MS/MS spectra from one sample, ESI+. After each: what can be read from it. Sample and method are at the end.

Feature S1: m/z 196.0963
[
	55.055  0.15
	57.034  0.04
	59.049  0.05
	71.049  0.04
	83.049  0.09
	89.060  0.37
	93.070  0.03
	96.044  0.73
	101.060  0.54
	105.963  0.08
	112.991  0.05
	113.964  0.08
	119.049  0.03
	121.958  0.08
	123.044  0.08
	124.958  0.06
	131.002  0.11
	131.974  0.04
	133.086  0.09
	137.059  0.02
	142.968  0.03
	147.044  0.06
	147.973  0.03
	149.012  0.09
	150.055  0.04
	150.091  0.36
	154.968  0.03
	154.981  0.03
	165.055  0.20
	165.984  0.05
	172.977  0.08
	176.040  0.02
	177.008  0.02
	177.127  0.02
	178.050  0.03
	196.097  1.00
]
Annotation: Likely formula C10H13NO3 ([M+H]+, ion C10H14NO3+). Estimated probability 0.79. RT = 1.0 min.
Peaks:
  m/z 55.055 C4H7+ (C6H7NO3 lost)
  m/z 57.034 C3H5O+ (C7H9NO2 lost)
  m/z 59.049 C3H7O+ (C7H7NO2 lost)
  m/z 71.049 C4H7O+ (C6H7NO2 lost)
  m/z 83.049 C5H7O+ (C5H7NO2 lost)
  m/z 89.060 C4H9O2+ (C6H5NO lost)
  m/z 93.070 C7H9+ (C3H5NO3 lost)
  m/z 96.044 C5H6NO+ (C5H8O2 lost)
  m/z 101.060 C5H9O2+ (C5H5NO lost)
  m/z 123.044 C7H7O2+ (C3H7NO lost)
  m/z 147.044 C9H7O2+ (CH7NO lost)
  m/z 150.055 C8H8NO2+ (C2H6O lost)
  m/z 150.091 C9H12NO+ (CH2O2 lost)
  m/z 165.055 C9H9O3+ (CH5N lost)
  m/z 196.097 precursor

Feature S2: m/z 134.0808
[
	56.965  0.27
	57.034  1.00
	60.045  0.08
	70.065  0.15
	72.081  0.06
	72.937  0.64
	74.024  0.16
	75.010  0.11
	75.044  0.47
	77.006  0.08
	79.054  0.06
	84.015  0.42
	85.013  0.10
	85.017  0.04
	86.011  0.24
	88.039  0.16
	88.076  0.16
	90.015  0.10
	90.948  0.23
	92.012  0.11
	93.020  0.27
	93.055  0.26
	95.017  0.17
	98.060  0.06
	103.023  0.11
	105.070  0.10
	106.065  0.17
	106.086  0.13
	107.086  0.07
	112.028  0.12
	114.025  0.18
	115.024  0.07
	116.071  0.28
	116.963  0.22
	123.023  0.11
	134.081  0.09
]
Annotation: Ion formula C5H12NO3+; adduct and structure open. RT = 1.1 min

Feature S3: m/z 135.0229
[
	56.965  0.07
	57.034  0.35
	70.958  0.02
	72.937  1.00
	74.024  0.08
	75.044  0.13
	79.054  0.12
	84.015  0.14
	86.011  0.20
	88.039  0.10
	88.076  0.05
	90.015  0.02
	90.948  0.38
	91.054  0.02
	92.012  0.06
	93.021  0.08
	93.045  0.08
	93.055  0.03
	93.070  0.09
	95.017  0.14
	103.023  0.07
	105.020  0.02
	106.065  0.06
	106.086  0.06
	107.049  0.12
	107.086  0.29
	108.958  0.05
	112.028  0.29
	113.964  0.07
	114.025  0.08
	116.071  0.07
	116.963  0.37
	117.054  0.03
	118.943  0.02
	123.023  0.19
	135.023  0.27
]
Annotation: By mass alone: 88.039 C3H6NO2+, 75.044 C3H7O2+, 74.024 C2H4NO2+, 57.034 C3H5O+. RT = 1.1 min

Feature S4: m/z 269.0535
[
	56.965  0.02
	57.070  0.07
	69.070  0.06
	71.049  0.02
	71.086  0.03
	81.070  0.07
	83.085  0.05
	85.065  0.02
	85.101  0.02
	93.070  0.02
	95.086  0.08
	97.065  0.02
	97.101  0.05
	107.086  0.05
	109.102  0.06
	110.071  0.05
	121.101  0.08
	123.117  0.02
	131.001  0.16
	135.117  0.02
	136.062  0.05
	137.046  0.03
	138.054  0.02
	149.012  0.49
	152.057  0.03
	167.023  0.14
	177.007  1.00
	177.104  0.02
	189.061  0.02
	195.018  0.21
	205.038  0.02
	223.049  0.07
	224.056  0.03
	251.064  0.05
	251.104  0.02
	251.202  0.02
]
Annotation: Likely metal adduct ion. A better scan would help confirm this. Estimated probability 0.75. RT = 1.0 min

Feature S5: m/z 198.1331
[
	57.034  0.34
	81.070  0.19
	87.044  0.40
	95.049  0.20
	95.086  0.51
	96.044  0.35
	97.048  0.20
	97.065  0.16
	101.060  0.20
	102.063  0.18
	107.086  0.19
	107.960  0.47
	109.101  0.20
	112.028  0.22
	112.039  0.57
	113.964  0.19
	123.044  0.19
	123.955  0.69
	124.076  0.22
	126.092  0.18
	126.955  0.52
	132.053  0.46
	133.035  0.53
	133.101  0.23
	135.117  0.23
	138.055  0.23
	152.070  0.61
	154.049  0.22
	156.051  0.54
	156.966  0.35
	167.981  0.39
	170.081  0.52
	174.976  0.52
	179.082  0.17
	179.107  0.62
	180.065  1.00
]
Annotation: Best ion formula, uncertain: C7H20NO5+. This ion alone may not settle the call. Much of the strong signal is not assigned to this ion. RT = 1.0 min

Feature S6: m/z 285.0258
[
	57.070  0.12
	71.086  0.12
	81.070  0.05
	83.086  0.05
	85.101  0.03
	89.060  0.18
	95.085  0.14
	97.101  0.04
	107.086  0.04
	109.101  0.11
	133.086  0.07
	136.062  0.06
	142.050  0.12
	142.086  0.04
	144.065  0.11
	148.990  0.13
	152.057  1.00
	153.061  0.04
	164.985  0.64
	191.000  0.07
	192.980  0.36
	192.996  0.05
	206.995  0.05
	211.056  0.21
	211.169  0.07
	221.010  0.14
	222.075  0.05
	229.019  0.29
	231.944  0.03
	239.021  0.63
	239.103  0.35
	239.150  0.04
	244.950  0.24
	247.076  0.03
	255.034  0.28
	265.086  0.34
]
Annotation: Likely iron adduct ion: FeC7H17O8+. A better scan would help confirm this. Estimated probability 0.74. RT = 1.1 min

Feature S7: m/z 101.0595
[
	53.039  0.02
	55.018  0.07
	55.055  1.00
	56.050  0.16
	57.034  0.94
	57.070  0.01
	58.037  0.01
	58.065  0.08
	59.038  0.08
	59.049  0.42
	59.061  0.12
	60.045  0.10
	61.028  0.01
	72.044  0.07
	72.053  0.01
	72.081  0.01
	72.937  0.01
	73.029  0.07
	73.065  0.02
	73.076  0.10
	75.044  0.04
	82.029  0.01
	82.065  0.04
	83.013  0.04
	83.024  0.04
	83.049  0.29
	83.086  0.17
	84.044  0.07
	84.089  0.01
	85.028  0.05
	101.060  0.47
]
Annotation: Likely formula C5H8O2 ([M+H]+, ion C5H9O2+). Estimated probability 0.84. RT = 1.1 min.
Peaks:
  m/z 55.018 C3H3O+ (C2H6O lost)
  m/z 55.055 C4H7+ (CH2O2 lost)
  m/z 57.034 C3H5O+ (C2H4O lost)
  m/z 59.049 C3H7O+ (C2H2O lost)
  m/z 73.029 C3H5O2+ (C2H4 lost)
  m/z 83.049 C5H7O+ (H2O lost)
  m/z 85.028 C4H5O2+ (CH4 lost)
  m/z 101.060 precursor
Chance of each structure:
  0.07 3-Hydroxy-2-methyl-[S-(R,R)]-butanoic acid, CC(O)C(C)C(=O)O as [M+H-H2O]+
  0.05 5-valerolactone, O=C1CCCCO1 as [M+H]+
  0.04 CCC(=O)C(C)=O as [M+H]+
  0.03 Coffee furanone, CC1OCCC1=O as [M+H]+
  0.81 not listed

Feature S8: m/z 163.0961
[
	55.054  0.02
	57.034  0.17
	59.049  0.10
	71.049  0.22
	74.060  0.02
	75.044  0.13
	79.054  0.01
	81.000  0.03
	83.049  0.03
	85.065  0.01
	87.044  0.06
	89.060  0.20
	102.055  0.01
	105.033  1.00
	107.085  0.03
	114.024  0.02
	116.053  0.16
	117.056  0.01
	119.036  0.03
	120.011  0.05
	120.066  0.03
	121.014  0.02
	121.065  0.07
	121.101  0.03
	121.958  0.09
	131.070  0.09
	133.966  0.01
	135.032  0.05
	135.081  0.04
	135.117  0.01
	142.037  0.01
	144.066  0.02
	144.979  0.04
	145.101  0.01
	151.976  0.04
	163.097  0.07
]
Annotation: Best ion formula, uncertain: C7H15O4+. RT = 1.0 min

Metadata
Species: Gorilla gorilla
MS platform: Q Exactive
Study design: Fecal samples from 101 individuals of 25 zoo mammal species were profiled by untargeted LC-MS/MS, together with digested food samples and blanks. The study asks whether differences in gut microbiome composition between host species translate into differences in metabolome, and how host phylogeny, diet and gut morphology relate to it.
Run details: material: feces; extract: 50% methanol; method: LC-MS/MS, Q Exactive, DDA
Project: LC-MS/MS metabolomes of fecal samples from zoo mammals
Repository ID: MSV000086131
